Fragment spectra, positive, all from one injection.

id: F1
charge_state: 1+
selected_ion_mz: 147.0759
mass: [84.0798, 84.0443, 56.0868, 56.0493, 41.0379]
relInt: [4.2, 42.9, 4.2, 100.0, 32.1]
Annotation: Likely Glutamine, NC(=O)CCC(N)C(=O)O (C5H10N2O3, [M+H]+). Likely class: Carboxylic acids and derivatives. Retention 0.6 min.
Assigned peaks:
41.0379 C3H5+
56.0493 C3H6N+
84.0443 C4H6NO+
Possible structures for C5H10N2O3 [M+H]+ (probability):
Glutamine, NC(=O)CCC(N)C(=O)O, p=88%
not listed, p=12%

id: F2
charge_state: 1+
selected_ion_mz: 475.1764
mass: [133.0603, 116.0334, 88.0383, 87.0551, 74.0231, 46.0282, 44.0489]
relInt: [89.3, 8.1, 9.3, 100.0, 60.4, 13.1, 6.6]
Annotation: Fragments with one fitting formula: 116.0334 C4H6NO3+, 88.0383 C3H6NO2+, 87.0551 C3H7N2O+, 74.0231 C2H4NO2+, 44.0489 C2H6N+. Formula candidates: C16H31N2O14+ 0.10. Retention 0.7 min.

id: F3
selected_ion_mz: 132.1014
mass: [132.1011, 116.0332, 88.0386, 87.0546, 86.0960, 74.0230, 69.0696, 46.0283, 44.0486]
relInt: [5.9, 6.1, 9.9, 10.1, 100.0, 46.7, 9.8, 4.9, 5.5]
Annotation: Ion C6H14NO2+, likely [M+H]+ of C6H13NO2; structure open. Likely class: Carboxylic acids and derivatives. A better scan would help confirm this. Retention 0.7 min.
Assigned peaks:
44.0486 C2H6N+
46.0283 CH4NO+
69.0696 C5H9+
74.0230 C2H4NO2+
86.0960 C5H12N+
88.0386 C3H6NO2+
132.1011 C6H14NO2+ (precursor)
Possible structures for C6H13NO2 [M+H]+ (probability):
Leucine, CC(C)CC(N)C(=O)O, p=15%
not listed, p=85%

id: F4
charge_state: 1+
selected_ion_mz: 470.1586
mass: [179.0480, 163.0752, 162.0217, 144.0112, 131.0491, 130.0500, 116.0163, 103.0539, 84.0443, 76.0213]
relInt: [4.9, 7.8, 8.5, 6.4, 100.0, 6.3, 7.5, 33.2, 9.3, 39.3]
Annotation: Tentative composition C20H28N3O8S+. Retention 1.4 min.
Assigned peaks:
76.0213 C2H6NS+
84.0443 C4H6NO+
103.0539 C8H7+
116.0163 C4H6NOS+
130.0500 C5H8NO3+
131.0491 C9H7O+
144.0112 C5H6NO2S+
162.0217 C5H8NO3S+
163.0752 C10H11O2+

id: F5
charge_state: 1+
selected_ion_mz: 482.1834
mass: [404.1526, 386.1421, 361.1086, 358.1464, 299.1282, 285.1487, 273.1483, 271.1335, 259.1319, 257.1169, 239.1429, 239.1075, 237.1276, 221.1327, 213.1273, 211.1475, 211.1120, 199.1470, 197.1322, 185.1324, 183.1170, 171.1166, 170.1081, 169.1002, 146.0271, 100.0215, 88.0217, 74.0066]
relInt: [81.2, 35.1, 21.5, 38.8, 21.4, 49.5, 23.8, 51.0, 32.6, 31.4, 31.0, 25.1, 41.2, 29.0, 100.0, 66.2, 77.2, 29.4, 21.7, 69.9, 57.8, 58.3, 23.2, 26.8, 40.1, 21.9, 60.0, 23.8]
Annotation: Tentative composition C23H32NO8S+. A better scan would help confirm this. Retention 1.4 min.
Assigned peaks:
74.0066 C2H4NS+
88.0217 C3H6NS+
100.0215 C4H6NS+
146.0271 C5H8NO2S+
169.1002 C13H13+
170.1081 C13H14+•
171.1166 C13H15+
183.1170 C14H15+
185.1324 C14H17+
197.1322 C15H17+
199.1470 C15H19+
211.1120 C15H15O+
211.1475 C16H19+
213.1273 C15H17O+
221.1327 C17H17+
237.1276 C17H17O+
239.1429 C17H19O+
257.1169 C16H17O3+
259.1319 C16H19O3+
273.1483 C17H21O3+
285.1487 C18H21O3+
361.1086 C19H21O5S+
386.1421 C21H24NO4S+
404.1526 C21H26NO5S+

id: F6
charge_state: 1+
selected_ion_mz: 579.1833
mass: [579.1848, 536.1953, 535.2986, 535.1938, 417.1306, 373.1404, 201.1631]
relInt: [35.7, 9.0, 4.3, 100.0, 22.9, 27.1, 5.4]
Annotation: Ion C26H36KO12+, likely [M+K]+ of C26H36O12; structure open. This ion alone may not settle the call. Retention 1.5 min.
Assigned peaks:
201.1631 C15H21+
417.1306 C20H26KO7+
535.1938 C25H36KO10+
579.1848 C26H36KO12+ (precursor)

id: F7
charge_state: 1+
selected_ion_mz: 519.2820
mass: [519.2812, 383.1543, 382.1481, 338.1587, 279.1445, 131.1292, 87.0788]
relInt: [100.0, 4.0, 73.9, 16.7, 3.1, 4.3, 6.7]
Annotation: Fragments with one fitting formula: 131.1292 C5H15N4+. Formula candidates: C26H39N4O7+ 0.11. Retention 1.5 min.

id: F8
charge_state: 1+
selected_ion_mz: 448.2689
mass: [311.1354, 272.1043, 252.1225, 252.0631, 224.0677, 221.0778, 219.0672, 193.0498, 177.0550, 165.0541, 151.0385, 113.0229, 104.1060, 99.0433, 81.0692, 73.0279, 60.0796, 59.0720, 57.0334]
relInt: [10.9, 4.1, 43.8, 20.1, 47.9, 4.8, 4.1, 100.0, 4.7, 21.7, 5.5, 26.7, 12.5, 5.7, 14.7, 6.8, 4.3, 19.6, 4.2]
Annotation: Tentative composition C25H38NO6+. Retention 1.6 min.
Assigned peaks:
57.0334 C3H5O+
60.0796 C3H10N+
73.0279 C3H5O2+
81.0692 C6H9+
99.0433 C5H7O2+
104.1060 C5H14NO+
113.0229 C5H5O3+
151.0385 C8H7O3+
165.0541 C9H9O3+
177.0550 C10H9O3+
193.0498 C10H9O4+
224.0677 C11H12O5+•
252.0631 C12H12O6+•
252.1225 C13H18NO4+
311.1354 C15H21NO6+•

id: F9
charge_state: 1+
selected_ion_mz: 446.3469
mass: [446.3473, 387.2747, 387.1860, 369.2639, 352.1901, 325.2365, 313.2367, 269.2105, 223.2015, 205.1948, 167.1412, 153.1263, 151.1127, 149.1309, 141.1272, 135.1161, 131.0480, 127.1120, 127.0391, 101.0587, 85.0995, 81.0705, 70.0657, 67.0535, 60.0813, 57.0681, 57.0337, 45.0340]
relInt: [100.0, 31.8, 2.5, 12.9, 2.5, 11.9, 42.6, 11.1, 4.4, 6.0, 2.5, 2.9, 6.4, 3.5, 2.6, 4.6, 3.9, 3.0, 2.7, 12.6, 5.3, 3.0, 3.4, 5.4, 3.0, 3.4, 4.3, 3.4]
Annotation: Tentative composition C24H48NO6+. Retention 1.6 min.
Assigned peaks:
45.0340 C2H5O+
57.0337 C3H5O+
60.0813 C3H10N+
67.0535 C5H7+
70.0657 C4H8N+
81.0705 C6H9+
101.0587 C5H9O2+
127.0391 C6H7O3+
127.1120 C8H15O+
131.0480 C9H7O+
135.1161 C10H15+
141.1272 C9H17O+
149.1309 C11H17+
153.1263 C10H17O+
205.1948 C15H25+
269.2105 C16H29O3+
313.2367 C18H33O4+
369.2639 C21H37O5+
387.2747 C21H39O6+
446.3473 C24H48NO6+ (precursor)
Possible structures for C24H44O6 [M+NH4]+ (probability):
Stearolac, CCCCCCCCCCCCCCCCCC(=O)OC(C)C(=O)OC(C)C(=O)O, p=10%
Sorbitan monooleate, CCCCCCCCC=CCCCCCCCC(=O)OCC(O)C1OCC(O)C1O, p=3%
not listed, p=87%

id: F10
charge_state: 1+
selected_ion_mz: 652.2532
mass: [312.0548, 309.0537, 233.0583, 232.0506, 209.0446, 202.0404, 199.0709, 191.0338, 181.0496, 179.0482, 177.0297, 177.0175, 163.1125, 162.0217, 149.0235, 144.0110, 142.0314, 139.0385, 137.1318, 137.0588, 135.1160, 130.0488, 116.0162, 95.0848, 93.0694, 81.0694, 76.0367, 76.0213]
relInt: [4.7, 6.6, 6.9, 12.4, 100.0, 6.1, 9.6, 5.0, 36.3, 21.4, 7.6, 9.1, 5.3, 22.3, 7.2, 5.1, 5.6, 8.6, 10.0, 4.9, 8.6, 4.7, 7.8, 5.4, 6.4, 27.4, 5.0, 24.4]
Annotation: Tentative composition C30H42N3O11S+. Likely class: Carboxylic acids and derivatives. Retention 1.6 min.
Assigned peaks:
76.0213 C2H6NS+
81.0694 C6H9+
93.0694 C7H9+
95.0848 C7H11+
116.0162 C4H6NOS+
130.0488 C5H8NO3+
135.1160 C10H15+
137.0588 C8H9O2+
137.1318 C10H17+
139.0385 C7H7O3+
142.0314 C6H8NOS+
144.0110 C5H6NO2S+
149.0235 C8H5O3+
162.0217 C5H8NO3S+
177.0175 C9H5O4+
177.0297 C8H5N2O3+
181.0496 C9H9O4+
191.0338 C10H7O4+
199.0709 C8H11N2O4+
209.0446 C10H9O5+

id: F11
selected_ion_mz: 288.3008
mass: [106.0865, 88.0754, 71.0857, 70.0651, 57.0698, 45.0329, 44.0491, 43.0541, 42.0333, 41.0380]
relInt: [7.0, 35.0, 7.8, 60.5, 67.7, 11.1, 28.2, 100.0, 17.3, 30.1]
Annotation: Fragments with one fitting formula: 88.0754 C4H10NO+, 71.0857 C5H11+, 70.0651 C4H8N+, 57.0698 C4H9+, 45.0329 C2H5O+, 44.0491 C2H6N+, 43.0541 C3H7+, 42.0333 C2H4N+, 41.0380 C3H5+. Commonly read as 70.0651 (proline immonium), though other structures fit. Formula candidates: C16H38N3O+ 0.37. Retention 1.6 min.

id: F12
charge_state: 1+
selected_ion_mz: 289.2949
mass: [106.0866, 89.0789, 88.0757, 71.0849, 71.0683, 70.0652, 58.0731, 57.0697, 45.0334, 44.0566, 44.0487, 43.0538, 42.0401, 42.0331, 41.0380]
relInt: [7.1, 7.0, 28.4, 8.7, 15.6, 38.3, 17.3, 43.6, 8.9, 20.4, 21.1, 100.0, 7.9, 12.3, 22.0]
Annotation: Fragments with one fitting formula: 88.0757 C4H10NO+, 71.0849 C5H11+, 70.0652 C4H8N+, 57.0697 C4H9+, 45.0334 C2H5O+, 44.0487 C2H6N+, 43.0538 C3H7+, 42.0331 C2H4N+, 41.0380 C3H5+. Commonly read as 70.0652 (proline immonium), though other structures fit. Retention 1.6 min.

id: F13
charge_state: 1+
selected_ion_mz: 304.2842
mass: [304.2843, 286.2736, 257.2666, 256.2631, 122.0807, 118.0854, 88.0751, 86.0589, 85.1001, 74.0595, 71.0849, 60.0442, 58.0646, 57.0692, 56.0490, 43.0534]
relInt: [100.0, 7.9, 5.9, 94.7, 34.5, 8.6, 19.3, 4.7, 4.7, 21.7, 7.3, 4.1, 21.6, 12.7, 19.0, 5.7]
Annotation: [M+H]+ of C17H37NO3; a weak lead is N,N-bis(2-hydroxyethyl)tridecan-1-amine oxide, CCCCCCCCCCCCC[N+]([O-])(CCO)CCO or something close to it. Likely class: Organonitrogen compounds. Retention 1.7 min.
Assigned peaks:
43.0534 C3H7+
56.0490 C3H6N+
57.0692 C4H9+
58.0646 C3H8N+
60.0442 C2H6NO+
71.0849 C5H11+
74.0595 C3H8NO+
85.1001 C6H13+
86.0589 C4H8NO+
88.0751 C4H10NO+
118.0854 C5H12NO2+
122.0807 C4H12NO3+
256.2631 C16H34NO+
286.2736 C17H36NO2+
304.2843 C17H38NO3+ (precursor)
Possible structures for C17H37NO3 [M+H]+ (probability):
N,N-bis(2-hydroxyethyl)tridecan-1-amine oxide, CCCCCCCCCCCCC[N+]([O-])(CCO)CCO, p=55%
not listed, p=45%

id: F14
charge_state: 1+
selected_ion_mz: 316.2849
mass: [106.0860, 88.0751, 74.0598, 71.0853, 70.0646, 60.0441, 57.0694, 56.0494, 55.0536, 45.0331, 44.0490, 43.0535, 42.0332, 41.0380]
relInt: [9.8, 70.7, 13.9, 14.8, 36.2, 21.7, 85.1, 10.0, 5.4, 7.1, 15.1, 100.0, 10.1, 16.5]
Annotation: Ion C18H38NO3+, likely [M+H]+ of C18H37NO3; structure open. Retention 1.7 min.
Assigned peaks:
41.0380 C3H5+
42.0332 C2H4N+
43.0535 C3H7+
44.0490 C2H6N+
45.0331 C2H5O+
55.0536 C4H7+
56.0494 C3H6N+
57.0694 C4H9+
60.0441 C2H6NO+
70.0646 C4H8N+
71.0853 C5H11+
74.0598 C3H8NO+
88.0751 C4H10NO+
106.0860 C4H12NO2+

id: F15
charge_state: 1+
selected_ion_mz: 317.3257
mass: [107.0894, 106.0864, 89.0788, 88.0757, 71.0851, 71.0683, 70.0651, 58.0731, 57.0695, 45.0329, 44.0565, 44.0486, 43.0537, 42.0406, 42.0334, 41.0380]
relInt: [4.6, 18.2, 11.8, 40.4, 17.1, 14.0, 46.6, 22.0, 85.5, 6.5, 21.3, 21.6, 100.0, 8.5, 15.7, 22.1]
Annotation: Ion C19H42NO2+, likely [M+H]+ of C19H41NO2; structure open. Likely class: Organonitrogen compounds. What was isolated is the M+1 isotope of that ion. Retention 1.7 min.

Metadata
Source: Thapsia garganica
Preparation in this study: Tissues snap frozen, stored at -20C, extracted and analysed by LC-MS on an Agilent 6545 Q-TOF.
Project: Thapsia Chemical Defense
